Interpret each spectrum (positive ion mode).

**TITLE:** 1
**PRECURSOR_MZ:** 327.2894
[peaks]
[55.055:7] [C4H7+];
[67.055:10] [C5H7+];
[69.071:20] [C5H9+];
[81.071:42] [C6H9+];
[83.086:9] [C6H11+];
[85.065:7] [C5H9O+];
[93.070:12] [C7H9+];
[95.086:28] [C7H11+];
[98.985:100];
[105.070:6] [C8H9+];
[107.086:11] [C8H11+];
[109.102:16] [C8H13+];
[111.081:9] [C7H11O+];
[121.102:6] [C9H13+];
[123.117:14] [C9H15+];
[137.133:9] [C10H17+ (C10H22O3 lost)];
[149.133:7] [C11H17+ (C9H22O3 lost)];
[174.992:16]
ID: C20H39O3+; most likely C20H38O3 as [M+H]+. No structure assigned. Energy setting: 27.5.

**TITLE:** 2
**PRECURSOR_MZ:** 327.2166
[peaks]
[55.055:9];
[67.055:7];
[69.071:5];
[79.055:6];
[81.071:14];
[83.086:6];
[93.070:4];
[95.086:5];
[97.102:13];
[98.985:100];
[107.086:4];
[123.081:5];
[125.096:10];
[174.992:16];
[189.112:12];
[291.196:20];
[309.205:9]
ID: C18H31O5+; most likely C18H30O5 as [M+H]+. No structure assigned. Much of the strong signal is not assigned to this ion. Energy setting: 27.5.

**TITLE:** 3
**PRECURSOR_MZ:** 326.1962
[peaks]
[67.055:57] [C5H7+];
[71.050:38] [C4H7O+];
[79.055:29] [C6H7+];
[81.071:50] [C6H9+];
[84.045:23] [C4H6NO+];
[91.055:19] [C7H7+];
[93.070:30] [C7H9+];
[95.086:100] [C7H11+];
[98.985:49];
[107.086:21] [C8H11+];
[109.102:49] [C8H13+];
[113.096:44] [C7H13O+];
[116.071:21] [C5H10NO2+];
[119.086:28] [C9H11+];
[148.061:32] [C5H10NO4+ (C12H18O lost)];
[151.148:32] [C11H19+ (C6H9NO5 lost)];
[179.143:30] [C12H19O+ (C5H9NO4 lost)];
[326.197:47] [C17H28NO5+ (precursor)]
ID: C17H28NO5+; most likely C17H27NO5 as [M+H]+. No structure assigned. Energy setting: 27.5.

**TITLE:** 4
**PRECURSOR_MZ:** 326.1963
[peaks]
[84.045:6] [C4H6NO+];
[85.029:9] [C4H5O2+];
[93.071:5] [C7H9+];
[98.985:10];
[108.081:21] [C7H10N+];
[122.097:11] [C8H12N+];
[135.117:5] [C10H15+ (C7H13NO5 lost)];
[150.128:23] [C10H16N+ (C7H12O5 lost)];
[151.136:10];
[152.144:9] [C10H18N+ (C7H10O5 lost)];
[282.170:100] [C15H24NO4+ (C2H4O lost)];
[326.196:86] [C17H28NO5+ (precursor)]
ID: Tentative composition C17H28NO5+. This spectrum alone may not be enough to confirm it. Energy setting: 27.5.

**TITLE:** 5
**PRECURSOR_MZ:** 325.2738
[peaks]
[67.055:16] [C5H7+];
[69.071:63] [C5H9+];
[79.055:12] [C6H7+];
[81.071:52] [C6H9+];
[93.070:24] [C7H9+];
[95.086:41] [C7H11+];
[105.070:16] [C8H9+];
[107.086:19] [C8H11+];
[109.102:25] [C8H13+];
[111.117:18] [C8H15+];
[121.102:21] [C9H13+];
[123.044:11] [C7H7O2+];
[123.117:24] [C9H15+];
[135.044:15];
[139.112:21] [C9H15O+ (C11H22O2 lost)];
[145.028:11];
[163.039:100];
[307.263:21] [C20H35O2+ (H2O lost)]
ID: C20H37O3+; most likely C20H36O3 as [M+H]+. No structure assigned. Energy setting: 27.5.

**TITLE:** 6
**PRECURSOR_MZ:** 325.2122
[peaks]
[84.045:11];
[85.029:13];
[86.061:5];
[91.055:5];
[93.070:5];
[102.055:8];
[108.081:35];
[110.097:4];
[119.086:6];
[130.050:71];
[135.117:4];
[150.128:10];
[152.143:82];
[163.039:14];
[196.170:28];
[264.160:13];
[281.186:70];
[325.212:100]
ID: Neutral losses: C5H7NO3 to 196.170. Small ions: 152.143 C10H18N+, 150.128 C10H16N+, 135.117 C10H15+, 130.050 C5H8NO3+, 119.086 C9H11+, 108.081 C7H10N+, 102.055 C4H8NO2+, 93.070 C7H9+, 86.061 C4H8NO+, 85.029 C4H5O2+, 84.045 C4H6NO+. No confident formula. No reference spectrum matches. Energy setting: 27.5.

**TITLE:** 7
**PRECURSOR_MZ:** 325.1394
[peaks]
[69.034:15] [C4H5O+];
[71.050:5] [C4H7O+];
[81.034:16] [C5H5O+];
[99.045:7] [C5H7O2+];
[118.065:5] [C8H8N+];
[145.076:7] [C9H9N2+ (C6H12O6 lost)];
[147.092:8] [C9H11N2+ (C6H10O6 lost)];
[163.039:10] [C9H7O3+ (C6H14N2O3 lost)];
[173.071:11] [C10H9N2O+ (C5H12O5 lost)];
[175.087:6] [C10H11N2O+ (C5H10O5 lost)];
[191.082:100] [C10H11N2O2+ (C5H10O4 lost)];
[307.129:36] [C15H19N2O5+ (H2O lost)];
[325.139:34] [C15H21N2O6+ (precursor)]
ID: Likely Quinoxalinedione + 2Methyl +, Cc1cc2[nH]c(=O)c(=O)n(CC(O)C(O)C(O)CO)c2cc1C (C15H20N2O6, [M+H]+). Class: Diazanaphthalenes. Energy setting: 27.5.
Possible structures for C15H20N2O6 [M+H]+ (probability): Quinoxalinedione + 2Methyl +, Cc1cc2[nH]c(=O)c(=O)n(CC(O)C(O)C(O)CO)c2cc1C 0.83 | not listed 0.17

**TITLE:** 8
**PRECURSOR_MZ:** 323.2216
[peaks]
[55.055:34] [C4H7+];
[67.055:76] [C5H7+];
[79.055:49] [C6H7+];
[81.071:92] [C6H9+];
[83.050:36] [C5H7O+];
[91.055:57] [C7H7+];
[93.070:65] [C7H9+];
[95.086:36] [C7H11+];
[105.070:58] [C8H9+];
[107.086:54] [C8H11+];
[109.102:58] [C8H13+];
[133.101:100] [C10H13+ (C9H18O4 lost)];
[151.112:97] [C10H15O+ (C9H16O3 lost)];
[183.138:34] [C11H19O2+ (C8H12O2 lost)];
[273.185:40] [C18H25O2+ (CH6O2 lost)];
[291.195:60] [C18H27O3+ (CH4O lost)];
[305.211:26] [C19H29O3+ (H2O lost)];
[323.222:32] [C19H31O4+ (precursor)]
ID: A weak lead: FA 18:4;O2 methyl ester, C19H30O4, [M+H]+. Energy setting: 27.5.

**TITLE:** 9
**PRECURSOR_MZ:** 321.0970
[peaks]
[97.029:25] [C5H5O2+];
[141.070:18] [C11H9+ (C5H8O7 lost)];
[144.057:17] [C10H8O+•];
[159.081:18] [C11H11O+ (C5H6O6 lost)];
[167.034:16] [C8H7O4+ (C8H10O3 lost)];
[169.065:13] [C12H9O+ (C4H8O6 lost)];
[181.050:14] [C9H9O4+ (C7H8O3 lost)];
[187.075:32] [C12H11O2+ (C4H6O5 lost)];
[215.070:17] [C13H11O3+ (C3H6O4 lost)];
[219.101:21] [C13H15O3+ (C3H2O4 lost)];
[229.086:23] [C14H13O3+ (C2H4O4 lost)];
[246.068:16];
[247.097:21] [C14H15O4+ (C2H2O3 lost)];
[257.081:18] [C15H13O4+ (CH2O2 + H2O lost)];
[275.091:100] [C15H15O5+ (CH2O2 lost)];
[289.086:82];
[303.087:17] [C16H15O6+ (H2O lost)];
[321.095:48] [C16H17O7+ (precursor)]
ID: C16H17O7+; most likely C16H16O7 as [M+H]+. No structure assigned. Energy setting: 27.5.

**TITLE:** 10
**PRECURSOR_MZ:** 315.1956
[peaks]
[79.055:18] [C6H7+];
[81.071:19] [C6H9+];
[91.055:26] [C7H7+];
[93.070:25] [C7H9+];
[95.086:15] [C7H11+];
[105.070:23] [C8H9+];
[107.050:21] [C7H7O+];
[119.086:17] [C9H11+ (C11H16O3 lost)];
[121.065:40] [C8H9O+ (C12H18O2 lost)];
[131.049:39] [C9H7O+ (C11H20O2 lost)];
[131.086:13] [C10H11+ (C10H16O3 lost)];
[143.086:15] [C11H11+ (C9H16O3 lost)];
[145.065:17] [C10H9O+ (C10H18O2 lost)];
[145.101:14] [C11H13+ (C9H14O3 lost)];
[147.081:15] [C10H11O+ (C10H16O2 lost)];
[279.174:41] [C20H23O+ (2 H2O lost)];
[297.185:68] [C20H25O2+ (H2O lost)];
[315.196:100] [C20H27O3+ (precursor)]
ID: Likely Kahweol, CC12C=Cc3occc3C1CCC13CC(CCC12)C(O)(CO)C3 (C20H26O3, [M+H]+). Energy setting: 27.5.
Possible structures for C20H26O3 [M+H]+ (probability): Kahweol, CC12C=Cc3occc3C1CCC13CC(CCC12)C(O)(CO)C3 0.74 | not listed 0.26

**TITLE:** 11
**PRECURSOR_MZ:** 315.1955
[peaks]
[67.055:12] [C5H7+];
[79.055:15] [C6H7+];
[91.055:33] [C7H7+];
[93.070:19] [C7H9+];
[105.070:14] [C8H9+];
[117.070:14] [C9H9+ (C11H18O3 lost)];
[119.086:50] [C9H11+ (C11H16O3 lost)];
[121.101:12] [C9H13+ (C11H14O3 lost)];
[135.081:14] [C9H11O+ (C11H16O2 lost)];
[135.117:14] [C10H15+ (C10H12O3 lost)];
[145.065:38] [C10H9O+ (C10H18O2 lost)];
[145.101:16] [C11H13+ (C9H14O3 lost)];
[147.081:100] [C10H11O+ (C10H16O2 lost)];
[163.112:32] [C11H15O+ (C9H12O2 lost)];
[165.091:17] [C10H13O2+ (C10H14O lost)];
[279.174:19] [C20H23O+ (2 H2O lost)];
[297.185:85] [C20H25O2+ (H2O lost)];
[315.199:18] [C20H27O3+ (precursor)]
ID: [M+H]+ of C20H26O3; best candidate, uncertain: Kahweol, CC12C=Cc3occc3C1CCC13CC(CCC12)C(O)(CO)C3. Energy setting: 27.5.
Possible structures for C20H26O3 [M+H]+ (probability): Kahweol, CC12C=Cc3occc3C1CCC13CC(CCC12)C(O)(CO)C3 0.61 | not listed 0.39

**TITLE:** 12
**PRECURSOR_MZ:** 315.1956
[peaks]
[79.054:9] [C6H7+];
[81.033:12] [C5H5O+];
[91.055:8] [C7H7+];
[93.070:12] [C7H9+];
[95.049:8] [C6H7O+];
[105.070:15] [C8H9+];
[107.086:10] [C8H11+];
[121.065:8] [C8H9O+ (C12H18O2 lost)];
[121.102:9] [C9H13+ (C11H14O3 lost)];
[133.065:18] [C9H9O+ (C11H18O2 lost)];
[145.065:10] [C10H9O+ (C10H18O2 lost)];
[147.080:44] [C10H11O+ (C10H16O2 lost)];
[171.117:9] [C13H15+ (C7H12O3 lost)];
[253.159:46] [C18H21O+ (C2H6O2 lost)];
[255.175:8] [C18H23O+ (C2H4O2 lost)];
[279.174:20] [C20H23O+ (2 H2O lost)];
[297.185:100] [C20H25O2+ (H2O lost)];
[315.196:56] [C20H27O3+ (precursor)]
ID: Likely Kahweol, CC12C=Cc3occc3C1CCC13CC(CCC12)C(O)(CO)C3 (C20H26O3, [M+H]+). Energy setting: 27.5.
Possible structures for C20H26O3 [M+H]+ (probability): Kahweol, CC12C=Cc3occc3C1CCC13CC(CCC12)C(O)(CO)C3 0.79 | not listed 0.21

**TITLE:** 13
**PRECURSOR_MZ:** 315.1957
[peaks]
[79.055:14] [C6H7+];
[81.071:17] [C6H9+];
[91.055:23] [C7H7+];
[93.070:22] [C7H9+];
[95.086:14] [C7H11+];
[105.070:22] [C8H9+];
[107.050:15] [C7H7O+];
[107.086:12] [C8H11+];
[119.086:17] [C9H11+ (C11H16O3 lost)];
[121.065:26] [C8H9O+ (C12H18O2 lost)];
[131.049:27] [C9H7O+ (C11H20O2 lost)];
[131.086:12] [C10H11+ (C10H16O3 lost)];
[143.086:14] [C11H11+ (C9H16O3 lost)];
[145.065:14] [C10H9O+ (C10H18O2 lost)];
[145.101:13] [C11H13+ (C9H14O3 lost)];
[279.175:39] [C20H23O+ (2 H2O lost)];
[297.185:58] [C20H25O2+ (H2O lost)];
[315.196:100] [C20H27O3+ (precursor)]
ID: Likely Kahweol, CC12C=Cc3occc3C1CCC13CC(CCC12)C(O)(CO)C3 (C20H26O3, [M+H]+). Energy setting: 27.5.
Possible structures for C20H26O3 [M+H]+ (probability): Kahweol, CC12C=Cc3occc3C1CCC13CC(CCC12)C(O)(CO)C3 0.82 | not listed 0.18

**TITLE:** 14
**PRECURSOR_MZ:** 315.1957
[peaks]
[79.055:16] [C6H7+];
[81.071:19] [C6H9+];
[91.055:26] [C7H7+];
[93.070:24] [C7H9+];
[95.086:13] [C7H11+];
[105.070:22] [C8H9+];
[107.050:19] [C7H7O+];
[107.086:12] [C8H11+];
[119.086:18] [C9H11+ (C11H16O3 lost)];
[121.065:35] [C8H9O+ (C12H18O2 lost)];
[131.049:41] [C9H7O+ (C11H20O2 lost)];
[133.101:11] [C10H13+ (C10H14O3 lost)];
[143.086:14] [C11H11+ (C9H16O3 lost)];
[145.065:14] [C10H9O+ (C10H18O2 lost)];
[145.101:17] [C11H13+ (C9H14O3 lost)];
[279.174:38] [C20H23O+ (2 H2O lost)];
[297.185:63] [C20H25O2+ (H2O lost)];
[315.195:100] [C20H27O3+ (precursor)]
ID: Likely Kahweol, CC12C=Cc3occc3C1CCC13CC(CCC12)C(O)(CO)C3 (C20H26O3, [M+H]+). Energy setting: 27.5.
Possible structures for C20H26O3 [M+H]+ (probability): Kahweol, CC12C=Cc3occc3C1CCC13CC(CCC12)C(O)(CO)C3 0.73 | not listed 0.27

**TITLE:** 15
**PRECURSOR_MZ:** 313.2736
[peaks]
[55.055:6] [C4H7+];
[57.034:15] [C3H5O+];
[57.071:44] [C4H9+];
[67.055:9] [C5H7+];
[69.071:8] [C5H9+];
[71.086:30] [C5H11+];
[81.071:12] [C6H9+];
[83.086:9] [C6H11+];
[85.102:15] [C6H13+];
[89.060:3];
[95.086:15] [C7H11+];
[97.102:4] [C7H13+];
[109.102:7] [C8H13+];
[123.117:4] [C9H15+ (C10H22O3 lost)];
[239.237:4] [C16H31O+ (C3H6O2 lost)];
[257.248:5] [C16H33O2+ (C3H4O lost)];
[313.274:100] [C19H37O3+ (precursor)]
ID: Probably MG 16:0, C19H38O4, as [M+H-H2O]+. Energy setting: 27.5.

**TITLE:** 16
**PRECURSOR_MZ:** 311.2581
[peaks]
[55.055:21] [C4H7+];
[67.055:39] [C5H7+];
[69.071:33] [C5H9+];
[71.086:100] [C5H11+];
[79.055:22] [C6H7+];
[81.071:52] [C6H9+];
[83.086:22] [C6H11+];
[93.070:23] [C7H9+];
[95.086:43] [C7H11+];
[99.081:75] [C6H11O+];
[121.101:20] [C9H13+ (C10H22O3 lost)];
[147.117:48] [C11H15+ (C8H20O3 lost)];
[153.127:21] [C10H17O+ (C9H18O2 lost)];
[161.096:25] [C11H13O+ (C8H22O2 lost)];
[209.118:19];
[243.211:19] [C18H27+ (CH8O3 lost)];
[261.221:27];
[279.232:86] [C18H31O2+ (CH4O lost)]
ID: A weak lead: FA 18:2;O methyl ester, C19H34O3, [M+H]+. Energy setting: 27.5.

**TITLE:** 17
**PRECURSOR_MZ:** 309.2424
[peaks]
[55.055:14] [C4H7+];
[67.055:38] [C5H7+];
[69.071:15] [C5H9+];
[71.086:44] [C5H11+];
[79.055:39] [C6H7+];
[81.071:47] [C6H9+];
[91.055:24] [C7H7+];
[93.070:49] [C7H9+];
[95.086:33] [C7H11+];
[99.081:45] [C6H11O+];
[105.070:13] [C8H9+];
[107.086:28] [C8H11+];
[119.086:11] [C9H11+ (C10H22O3 lost)];
[121.102:27] [C9H13+ (C10H20O3 lost)];
[135.117:31] [C10H15+ (C9H18O3 lost)];
[151.112:19] [C10H15O+ (C9H18O2 lost)];
[179.143:100] [C12H19O+ (C7H14O2 lost)];
[277.216:69] [C18H29O2+ (CH4O lost)]
ID: A weak lead: FA 18:3;O methyl ester, C19H32O3, [M+H]+. Energy setting: 27.5.

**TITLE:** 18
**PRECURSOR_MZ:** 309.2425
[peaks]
[55.055:24] [C4H7+];
[67.055:53] [C5H7+];
[69.071:22] [C5H9+];
[79.055:33] [C6H7+];
[81.034:39] [C5H5O+];
[81.071:40] [C6H9+];
[91.055:19] [C7H7+];
[93.070:47] [C7H9+];
[95.050:23] [C6H7O+];
[95.086:32] [C7H11+];
[107.086:24] [C8H11+];
[109.102:25] [C8H13+];
[121.102:32] [C9H13+ (C10H20O3 lost)];
[135.117:17] [C10H15+ (C9H18O3 lost)];
[137.096:23] [C9H13O+ (C10H20O2 lost)];
[139.112:19] [C9H15O+ (C10H18O2 lost)];
[217.143:22];
[277.216:100] [C18H29O2+ (CH4O lost)]
ID: A weak lead: FA 18:3;O methyl ester, C19H32O3, [M+H]+. Energy setting: 27.5.

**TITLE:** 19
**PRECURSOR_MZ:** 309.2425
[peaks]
[55.055:17] [C4H7+];
[67.055:39] [C5H7+];
[69.071:26] [C5H9+];
[79.055:25] [C6H7+];
[81.034:45] [C5H5O+];
[81.071:34] [C6H9+];
[83.050:10] [C5H7O+];
[91.055:15] [C7H7+];
[93.070:25] [C7H9+];
[95.050:25] [C6H7O+];
[95.086:14] [C7H11+];
[105.070:15] [C8H9+];
[107.086:21] [C8H11+];
[109.102:11] [C8H13+];
[119.086:10] [C9H11+ (C10H22O3 lost)];
[151.112:34] [C10H15O+ (C9H18O2 lost)];
[231.210:10] [C17H27+ (C2H6O3 lost)];
[277.216:100] [C18H29O2+ (CH4O lost)]
ID: A weak lead: FA 18:3;O methyl ester, C19H32O3, [M+H]+. Energy setting: 27.5.

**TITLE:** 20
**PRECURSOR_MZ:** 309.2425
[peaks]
[55.055:39] [C4H7+];
[67.055:90] [C5H7+];
[69.071:45] [C5H9+];
[71.086:36] [C5H11+];
[79.055:55] [C6H7+];
[81.071:81] [C6H9+];
[91.055:42] [C7H7+];
[93.070:74] [C7H9+];
[95.086:60] [C7H11+];
[99.081:27] [C6H11O+];
[105.070:40] [C8H9+];
[107.086:35] [C8H11+];
[109.102:30] [C8H13+];
[121.102:28] [C9H13+ (C10H20O3 lost)];
[133.101:29] [C10H13+ (C9H20O3 lost)];
[135.117:25] [C10H15+ (C9H18O3 lost)];
[277.216:100] [C18H29O2+ (CH4O lost)];
[309.243:57] [C19H33O3+ (precursor)]
ID: A weak lead: FA 18:3;O methyl ester, C19H32O3, [M+H]+. Energy setting: 27.5.

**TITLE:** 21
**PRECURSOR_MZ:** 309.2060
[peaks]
[55.019:27] [C3H3O+];
[55.055:12] [C4H7+];
[67.055:25] [C5H7+];
[79.055:14] [C6H7+];
[81.071:14] [C6H9+];
[83.050:28] [C5H7O+];
[91.055:11] [C7H7+];
[93.070:14] [C7H9+];
[95.050:10] [C6H7O+];
[95.086:13] [C7H11+];
[97.065:20] [C6H9O+];
[99.045:19] [C5H7O2+];
[107.086:10] [C8H11+];
[111.044:100] [C6H7O2+ (C12H22O2 lost)];
[153.091:24] [C9H13O2+ (C9H16O2 lost)];
[273.185:16] [C18H25O2+ (2 H2O lost)];
[291.195:38] [C18H27O3+ (H2O lost)];
[309.206:26] [C18H29O4+ (precursor)]
ID: A weak lead: FA 18:4;O2, C18H28O4, [M+H]+. Energy setting: 27.5.

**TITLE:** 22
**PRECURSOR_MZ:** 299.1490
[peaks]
[55.055:45] [C4H7+];
[57.034:31] [C3H5O+];
[67.055:32] [C5H7+];
[79.055:20] [C6H7+];
[81.071:38] [C6H9+];
[83.086:23] [C6H11+];
[91.055:39] [C7H7+];
[93.071:28] [C7H9+];
[99.008:51] [C4H3O3+];
[105.070:32] [C8H9+ (C7H14O6 lost)];
[109.029:19] [C6H5O2+ (C9H18O4 lost)];
[133.101:67] [C10H13+ (C5H10O6 lost)];
[151.112:21] [C10H15O+ (C5H8O5 lost)];
[161.096:39] [C11H13O+ (C4H10O5 lost)];
[179.107:27] [C11H15O2+ (C4H8O4 lost)];
[189.091:23] [C12H13O2+ (C3H10O4 lost)];
[225.112:45] [C12H17O4+ (C3H6O2 lost)];
[299.149:100] [C15H23O6+ (precursor)]
ID: C15H23O6+; most likely C15H22O6 as [M+H]+. No structure assigned. Energy setting: 27.5.

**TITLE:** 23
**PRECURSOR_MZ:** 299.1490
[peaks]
[55.055:39] [C4H7+];
[57.034:26] [C3H5O+];
[67.055:26] [C5H7+];
[79.055:17] [C6H7+];
[81.071:35] [C6H9+];
[83.086:24] [C6H11+];
[91.055:38] [C7H7+];
[93.070:31] [C7H9+];
[99.008:52] [C4H3O3+];
[105.070:32] [C8H9+ (C7H14O6 lost)];
[109.029:21] [C6H5O2+ (C9H18O4 lost)];
[133.101:72] [C10H13+ (C5H10O6 lost)];
[151.112:24] [C10H15O+ (C5H8O5 lost)];
[161.096:41] [C11H13O+ (C4H10O5 lost)];
[179.107:30] [C11H15O2+ (C4H8O4 lost)];
[189.091:26] [C12H13O2+ (C3H10O4 lost)];
[225.112:42] [C12H17O4+ (C3H6O2 lost)];
[299.149:100] [C15H23O6+ (precursor)]
ID: C15H23O6+; most likely C15H22O6 as [M+H]+. No structure assigned. Energy setting: 27.5.

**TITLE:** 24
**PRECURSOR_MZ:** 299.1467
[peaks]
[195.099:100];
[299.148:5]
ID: Ranked ion formulas (unconfirmed): C13H24NaO6+ (score 0.29, explains 89%). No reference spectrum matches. Energy setting: 27.5.

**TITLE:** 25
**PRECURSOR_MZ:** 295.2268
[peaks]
[53.040:12] [C4H5+];
[55.055:18] [C4H7+];
[67.055:45] [C5H7+];
[69.071:33] [C5H9+];
[79.055:28] [C6H7+];
[81.034:54] [C5H5O+];
[81.071:40] [C6H9+];
[83.050:13] [C5H7O+];
[91.055:16] [C7H7+];
[93.070:27] [C7H9+];
[95.050:35] [C6H7O+];
[95.086:19] [C7H11+];
[105.070:17] [C8H9+ (C10H22O3 lost)];
[107.086:16] [C8H11+ (C10H20O3 lost)];
[109.102:17] [C8H13+ (C10H18O3 lost)];
[133.101:14] [C10H13+ (C8H18O3 lost)];
[151.112:42] [C10H15O+ (C8H16O2 lost)];
[277.216:100] [C18H29O2+ (H2O lost)]
ID: A weak lead: FA 18:3;O, C18H30O3, [M+H]+. Energy setting: 27.5.

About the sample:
Species named by the depositors: Coffea arabica
Instrument: Q Exactive
Data set: Reference metabolome of Coffea arabica, several tissues, redundant spectra removed
